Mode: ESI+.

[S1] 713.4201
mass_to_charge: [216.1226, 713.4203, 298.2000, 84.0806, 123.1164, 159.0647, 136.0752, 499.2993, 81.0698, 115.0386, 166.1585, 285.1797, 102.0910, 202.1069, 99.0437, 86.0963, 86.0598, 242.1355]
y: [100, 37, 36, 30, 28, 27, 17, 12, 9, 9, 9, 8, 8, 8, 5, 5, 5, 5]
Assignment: Tentative composition C36H61N2O12+. It comes off at 147 s.
Peak formulas, by exact mass: 81.0698 = C6H9+; 84.0806 = C5H10N+; 86.0598 = C4H8NO+; 86.0963 = C5H12N+; 99.0437 = C5H7O2+; 102.0910 = C5H12NO+; 115.0386 = C5H7O3+; 123.1164 = C9H15+; 136.0752 = C8H10NO+; 159.0647 = C7H11O4+; 166.1585 = C11H20N+; 202.1069 = C9H16NO4+; 216.1226 = C10H18NO4+; 285.1797 = C14H25N2O4+; 298.2000 = C16H28NO4+; 499.2993 = C25H43N2O8+; 713.4203 = precursor

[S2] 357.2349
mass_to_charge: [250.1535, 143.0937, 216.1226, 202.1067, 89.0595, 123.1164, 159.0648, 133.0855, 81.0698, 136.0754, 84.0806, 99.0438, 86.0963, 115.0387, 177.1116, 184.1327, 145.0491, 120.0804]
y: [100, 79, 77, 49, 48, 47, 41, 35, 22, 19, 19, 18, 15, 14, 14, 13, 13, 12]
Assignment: Fragments with one fitting formula: 136.0754 C8H10NO+, 133.0855 C6H13O3+, 123.1164 C9H15+, 120.0804 C8H10N+, 115.0387 C5H7O3+, 99.0438 C5H7O2+, 89.0595 C4H9O2+, 86.0963 C5H12N+, 84.0806 C5H10N+, 81.0698 C6H9+. Formula: undetermined. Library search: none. It comes off at 148 s.

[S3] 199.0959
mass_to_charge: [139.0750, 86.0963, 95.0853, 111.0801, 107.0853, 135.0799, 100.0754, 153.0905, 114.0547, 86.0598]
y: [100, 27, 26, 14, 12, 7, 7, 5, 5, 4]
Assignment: Neutral losses: C2H4O2 to 139.0750. Fragments with one fitting formula: 135.0799 C9H11O+, 111.0801 C7H11O+, 107.0853 C8H11+, 95.0853 C7H11+. Formula: undetermined. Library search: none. It comes off at 156 s.

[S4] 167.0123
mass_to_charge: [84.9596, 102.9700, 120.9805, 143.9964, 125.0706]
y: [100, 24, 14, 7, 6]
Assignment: Likely inorganic or metal-containing ion. It comes off at 158 s.

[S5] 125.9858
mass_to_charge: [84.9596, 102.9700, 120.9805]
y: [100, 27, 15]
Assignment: Probably not a sample metabolite as such: calcium adduct ion, CaC3H4NO2+. It comes off at 162 s.

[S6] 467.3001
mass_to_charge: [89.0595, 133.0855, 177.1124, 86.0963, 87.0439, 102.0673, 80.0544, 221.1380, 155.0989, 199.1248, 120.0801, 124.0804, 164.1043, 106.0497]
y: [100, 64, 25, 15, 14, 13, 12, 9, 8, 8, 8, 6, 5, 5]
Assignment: Fragments with one fitting formula: 133.0855 C6H13O3+, 120.0801 C8H10N+, 89.0595 C4H9O2+, 87.0439 C4H7O2+, 86.0963 C5H12N+. Formula: undetermined. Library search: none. It comes off at 162 s.

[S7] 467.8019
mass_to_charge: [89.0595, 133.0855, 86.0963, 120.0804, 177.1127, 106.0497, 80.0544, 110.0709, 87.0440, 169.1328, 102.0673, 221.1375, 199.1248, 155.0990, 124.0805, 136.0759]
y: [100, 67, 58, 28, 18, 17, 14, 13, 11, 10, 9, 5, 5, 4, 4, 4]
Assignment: Fragments with one fitting formula: 133.0855 C6H13O3+, 120.0804 C8H10N+, 110.0709 C5H8N3+, 106.0497 C3H8NO3+, 89.0595 C4H9O2+, 87.0440 C4H7O2+, 86.0963 C5H12N+. Formula: undetermined. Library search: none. It comes off at 163 s.

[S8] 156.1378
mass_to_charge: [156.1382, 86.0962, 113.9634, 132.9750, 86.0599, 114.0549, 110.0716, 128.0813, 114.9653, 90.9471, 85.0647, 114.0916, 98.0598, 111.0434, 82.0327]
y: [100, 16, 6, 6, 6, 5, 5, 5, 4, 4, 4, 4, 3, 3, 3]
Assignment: Tentative composition C9H18NO+. It comes off at 164 s.
Peak formulas, by exact mass: 85.0647 = C5H9O+ (C4H9N lost); 86.0599 = C4H8NO+ (C5H10 lost); 86.0962 = C5H12N+ (C4H6O lost); 98.0598 = C5H8NO+ (C4H10 lost); 114.0916 = C6H12NO+ (C3H6 lost); 156.1382 = precursor

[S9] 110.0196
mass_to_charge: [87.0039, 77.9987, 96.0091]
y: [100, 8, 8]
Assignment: Probably not a sample metabolite as such: magnesium adduct ion, MgC2H4N3O+. A better scan would help confirm this. It comes off at 166 s.

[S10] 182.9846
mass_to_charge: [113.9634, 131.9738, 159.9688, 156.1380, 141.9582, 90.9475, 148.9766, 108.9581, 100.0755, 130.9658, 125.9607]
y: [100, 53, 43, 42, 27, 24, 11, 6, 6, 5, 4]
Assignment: Likely inorganic or metal-containing ion. It comes off at 166 s.

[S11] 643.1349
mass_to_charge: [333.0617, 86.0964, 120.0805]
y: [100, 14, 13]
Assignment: Fragments with one fitting formula: 120.0805 C8H10N+, 86.0964 C5H12N+. Formula: undetermined. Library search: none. It comes off at 174 s.

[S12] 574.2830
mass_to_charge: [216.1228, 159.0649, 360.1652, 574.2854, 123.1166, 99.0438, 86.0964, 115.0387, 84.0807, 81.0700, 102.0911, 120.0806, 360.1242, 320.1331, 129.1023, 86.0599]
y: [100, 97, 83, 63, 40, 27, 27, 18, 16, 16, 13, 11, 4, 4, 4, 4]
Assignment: Tentative composition C27H44NO12+. It comes off at 174 s.
Peak formulas, by exact mass: 81.0700 = C6H9+; 84.0807 = C5H10N+; 86.0599 = C4H8NO+; 86.0964 = C5H12N+; 99.0438 = C5H7O2+; 102.0911 = C5H12NO+; 115.0387 = C5H7O3+; 120.0806 = C8H10N+; 123.1166 = C9H15+; 159.0649 = C7H11O4+; 216.1228 = C10H18NO4+; 320.1331 = C13H22NO8+; 360.1652 = C16H26NO8+; 574.2854 = precursor

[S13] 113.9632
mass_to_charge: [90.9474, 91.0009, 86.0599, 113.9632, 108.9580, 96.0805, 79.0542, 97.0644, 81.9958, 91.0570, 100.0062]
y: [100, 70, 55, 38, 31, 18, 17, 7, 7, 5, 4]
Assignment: Formula: undetermined. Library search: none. It comes off at 193 s.

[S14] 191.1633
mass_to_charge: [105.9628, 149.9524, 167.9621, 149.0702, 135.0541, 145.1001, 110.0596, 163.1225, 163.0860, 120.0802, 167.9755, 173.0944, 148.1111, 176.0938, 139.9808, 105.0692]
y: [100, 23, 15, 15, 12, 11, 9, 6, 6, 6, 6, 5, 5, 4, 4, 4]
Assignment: Formula: undetermined. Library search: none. It comes off at 196 s.

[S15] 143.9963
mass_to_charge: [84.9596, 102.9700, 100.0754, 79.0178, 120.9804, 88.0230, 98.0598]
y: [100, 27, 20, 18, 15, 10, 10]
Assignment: Probably not a sample metabolite as such: calcium adduct ion, CaC3H6NO3+. It comes off at 198 s.

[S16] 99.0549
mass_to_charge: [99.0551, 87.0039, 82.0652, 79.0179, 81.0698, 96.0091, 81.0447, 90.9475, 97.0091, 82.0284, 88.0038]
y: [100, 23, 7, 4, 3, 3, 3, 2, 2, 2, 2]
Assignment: Likely formula C4H6N2O ([M+H]+, ion C4H7N2O+). It comes off at 199 s.

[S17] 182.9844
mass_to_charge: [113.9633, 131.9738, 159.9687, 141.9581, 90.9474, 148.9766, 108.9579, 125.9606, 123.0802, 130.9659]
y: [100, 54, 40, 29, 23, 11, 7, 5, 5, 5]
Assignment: Likely inorganic or metal-containing ion. It comes off at 203 s.

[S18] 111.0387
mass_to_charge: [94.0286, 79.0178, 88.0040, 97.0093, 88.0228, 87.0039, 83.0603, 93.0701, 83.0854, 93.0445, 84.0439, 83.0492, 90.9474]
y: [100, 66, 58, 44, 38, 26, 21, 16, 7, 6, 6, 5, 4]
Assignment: Formula: undetermined. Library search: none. It comes off at 203 s.

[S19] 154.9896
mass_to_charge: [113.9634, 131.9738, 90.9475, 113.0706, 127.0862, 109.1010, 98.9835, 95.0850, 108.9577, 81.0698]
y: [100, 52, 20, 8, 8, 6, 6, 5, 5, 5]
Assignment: Likely inorganic or metal-containing ion. It comes off at 205 s.

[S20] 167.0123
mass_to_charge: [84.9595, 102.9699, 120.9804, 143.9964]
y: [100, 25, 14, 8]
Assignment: Likely inorganic or metal-containing ion. It comes off at 206 s.

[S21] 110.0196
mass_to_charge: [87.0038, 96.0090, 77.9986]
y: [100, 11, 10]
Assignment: Probably not a sample metabolite as such: magnesium adduct ion, MgC2H4N3O+. It comes off at 209 s.

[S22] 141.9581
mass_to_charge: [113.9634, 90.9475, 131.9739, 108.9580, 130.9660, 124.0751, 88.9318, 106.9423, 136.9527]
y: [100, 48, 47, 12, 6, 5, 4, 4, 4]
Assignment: Probably not a sample metabolite as such: iron adduct ion, FeC3H4NO2+. It comes off at 213 s.

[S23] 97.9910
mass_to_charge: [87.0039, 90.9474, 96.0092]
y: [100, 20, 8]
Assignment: Probably not a sample metabolite as such: magnesium adduct ion, MgC2H4NS+. A better scan would help confirm this. It comes off at 215 s.

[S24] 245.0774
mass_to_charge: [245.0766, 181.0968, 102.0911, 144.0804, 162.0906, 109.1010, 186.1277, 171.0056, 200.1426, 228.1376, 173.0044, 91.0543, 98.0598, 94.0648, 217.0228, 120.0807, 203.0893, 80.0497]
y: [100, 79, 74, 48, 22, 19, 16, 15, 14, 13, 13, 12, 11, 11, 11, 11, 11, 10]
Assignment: Fragments with one fitting formula: 109.1010 C8H13+, 102.0911 C5H12NO+, 98.0598 C5H8NO+, 91.0543 C7H7+, 80.0497 C5H6N+. Formula: undetermined. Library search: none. It comes off at 218 s.

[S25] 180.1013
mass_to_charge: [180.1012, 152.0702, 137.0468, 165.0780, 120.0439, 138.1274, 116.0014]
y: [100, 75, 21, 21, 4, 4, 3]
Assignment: Tentatively ethyl 4-(methylamino)benzoate, CCOC(=O)c1ccc(NC)cc1 (C10H13NO2, [M+H]+). Likely class: Benzene and substituted derivatives. It comes off at 220 s.
Chance of each structure for C10H13NO2 [M+H]+: ethyl 4-(methylamino)benzoate, CCOC(=O)c1ccc(NC)cc1 0.54; not listed 0.46
Peak formulas, by exact mass: 120.0439 = C7H6NO+ (C3H8O lost); 137.0468 = C7H7NO2+•; 152.0702 = C8H10NO2+ (C2H4 lost); 165.0780 = C9H11NO2+•; 180.1012 = precursor

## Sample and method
Source: Homo sapiens
Mass spectrometer: Q Exactive
Preparation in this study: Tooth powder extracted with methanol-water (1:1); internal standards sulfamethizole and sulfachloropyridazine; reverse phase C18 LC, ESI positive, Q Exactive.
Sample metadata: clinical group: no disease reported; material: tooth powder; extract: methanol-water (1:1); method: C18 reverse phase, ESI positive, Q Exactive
Project: phase2 1000 teeth
